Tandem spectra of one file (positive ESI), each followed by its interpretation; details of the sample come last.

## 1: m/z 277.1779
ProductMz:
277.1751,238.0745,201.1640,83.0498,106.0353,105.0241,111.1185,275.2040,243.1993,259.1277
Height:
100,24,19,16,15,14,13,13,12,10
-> Best ion formula, uncertain: C15H26NaO3+. A better scan would help confirm this. tR 4.8 min.

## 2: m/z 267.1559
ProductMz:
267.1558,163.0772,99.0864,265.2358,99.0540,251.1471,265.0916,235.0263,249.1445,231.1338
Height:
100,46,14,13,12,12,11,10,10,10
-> Precursor loses H2O to 249.1445, 2 H2O to 231.1338. Formula: undetermined. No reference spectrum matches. tR 4.9 min.

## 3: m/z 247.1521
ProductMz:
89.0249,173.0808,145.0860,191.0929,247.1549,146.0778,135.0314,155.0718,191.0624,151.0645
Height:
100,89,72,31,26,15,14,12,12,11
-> C12H23O5+; most likely C12H22O5 as [M+H]+. No structure assigned. A better scan would help confirm this. Estimated probability 0.92. tR 4.8 min.
Peak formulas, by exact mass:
  247.1549: precursor
  191.0929: C8H15O5+
  173.0808: C8H13O4+
  145.0860: C7H13O3+
  89.0249: C3H5O3+
Possible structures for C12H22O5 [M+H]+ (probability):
  dibutyl (s)-malate, CCCCOC(=O)CC(O)C(=O)OCCCC (0.17)
  butyl 2-(2-butoxy-2-oxoethoxy)acetate, CCCCOC(=O)COCC(=O)OCCCC (0.05)
  other (0.78)

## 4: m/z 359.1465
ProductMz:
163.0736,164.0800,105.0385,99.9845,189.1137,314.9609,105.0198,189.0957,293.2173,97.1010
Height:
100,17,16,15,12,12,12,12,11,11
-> C20H23O6+; most likely C20H22O6 as [M+H]+. No structure assigned. A better scan would help confirm this. Estimated probability 0.75. tR 4.8 min.
Peak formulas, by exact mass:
  189.1137: C9H17O4+
  163.0736: C10H11O2+
  105.0198: C3H5O4+
  97.1010: C7H13+

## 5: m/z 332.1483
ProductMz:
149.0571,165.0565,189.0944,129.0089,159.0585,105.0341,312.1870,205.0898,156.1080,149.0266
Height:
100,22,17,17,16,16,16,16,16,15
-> The ion is C18H22NO5+. A better scan would help confirm this. Much of the strong signal is not assigned to this ion. tR 4.8 min.

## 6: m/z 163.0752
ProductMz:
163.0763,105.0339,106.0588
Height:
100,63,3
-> The ion is C10H11O2+. A better scan would help confirm this. Estimated probability 0.98. tR 4.8 min.
Peak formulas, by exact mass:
  163.0763: precursor
  105.0339: C7H5O+
Possible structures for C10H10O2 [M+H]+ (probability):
  Benzoylacetone, CC(=O)CC(=O)c1ccccc1 (0.26)
  Allyl benzoate, C=CCOC(=O)c1ccccc1 (0.19)
  other (0.55)

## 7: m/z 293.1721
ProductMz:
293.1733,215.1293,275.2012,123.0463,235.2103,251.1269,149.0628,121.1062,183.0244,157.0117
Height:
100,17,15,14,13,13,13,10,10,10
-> Precursor loses C3H6 to 251.1269. Formula: undetermined. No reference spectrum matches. tR 4.8 min.

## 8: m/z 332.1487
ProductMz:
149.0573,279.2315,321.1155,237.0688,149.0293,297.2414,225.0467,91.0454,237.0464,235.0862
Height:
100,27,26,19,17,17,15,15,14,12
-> Best ion formula, uncertain: C18H22NO5+. Much of the strong signal is not assigned to this ion. tR 4.8 min.

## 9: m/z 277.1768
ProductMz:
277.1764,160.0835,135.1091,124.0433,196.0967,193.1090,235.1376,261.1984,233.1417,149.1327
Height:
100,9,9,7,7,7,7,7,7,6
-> Best ion formula, uncertain: C15H26NaO3+. A better scan would help confirm this. tR 4.8 min.

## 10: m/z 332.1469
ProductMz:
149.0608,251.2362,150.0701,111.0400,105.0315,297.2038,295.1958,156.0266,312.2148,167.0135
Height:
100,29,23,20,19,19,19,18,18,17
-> The ion is C18H22NO5+. A better scan would help confirm this. Much of the strong signal is not assigned to this ion. tR 4.9 min.

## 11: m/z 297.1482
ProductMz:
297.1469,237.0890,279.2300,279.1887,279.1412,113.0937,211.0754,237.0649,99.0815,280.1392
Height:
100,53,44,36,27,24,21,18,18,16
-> Best ion formula, uncertain: C19H21O3+. tR 4.8 min.

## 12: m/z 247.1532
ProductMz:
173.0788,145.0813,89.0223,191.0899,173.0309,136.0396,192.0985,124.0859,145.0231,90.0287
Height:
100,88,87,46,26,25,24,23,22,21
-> Precursor loses C4H8 to 191.0899. By mass alone: 89.0223 C3H5O3+. Formula: undetermined. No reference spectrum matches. tR 4.9 min.

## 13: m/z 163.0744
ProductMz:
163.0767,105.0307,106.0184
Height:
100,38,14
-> The ion is C10H11O2+. A better scan would help confirm this. tR 4.8 min.

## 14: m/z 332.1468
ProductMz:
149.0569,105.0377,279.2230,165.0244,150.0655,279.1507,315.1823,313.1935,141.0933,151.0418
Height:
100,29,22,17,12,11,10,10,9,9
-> Best ion formula, uncertain: C18H22NO5+. A better scan would help confirm this. Much of the strong signal is not assigned to this ion. tR 4.9 min.

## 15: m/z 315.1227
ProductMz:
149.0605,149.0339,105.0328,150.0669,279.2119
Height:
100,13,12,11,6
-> [M+H]+ of C18H18O5, probably Diethylene glycol dibenzoate, O=C(OCCOCCOC(=O)c1ccccc1)c1ccccc1. A better scan would help confirm this. Estimated probability 0.87. tR 4.8 min.
Peak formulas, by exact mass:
  149.0605: C9H9O2+ (piece *CCOC(=O)c1ccccc1)
  105.0328: C7H5O+ benzoyl
Possible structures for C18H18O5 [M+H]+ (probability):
  Diethylene glycol dibenzoate, O=C(OCCOCCOC(=O)c1ccccc1)c1ccccc1 (0.87)
  other (0.13)

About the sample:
Species: Homo sapiens
Instrument: maXis
Preparation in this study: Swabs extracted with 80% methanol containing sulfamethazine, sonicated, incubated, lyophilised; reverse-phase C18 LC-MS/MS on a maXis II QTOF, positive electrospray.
Clinical group: deceased
Method: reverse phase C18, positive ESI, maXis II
Material: skin swab
Extract: 80% methanol
Treatment: decomposition of donor body outdoors
Title: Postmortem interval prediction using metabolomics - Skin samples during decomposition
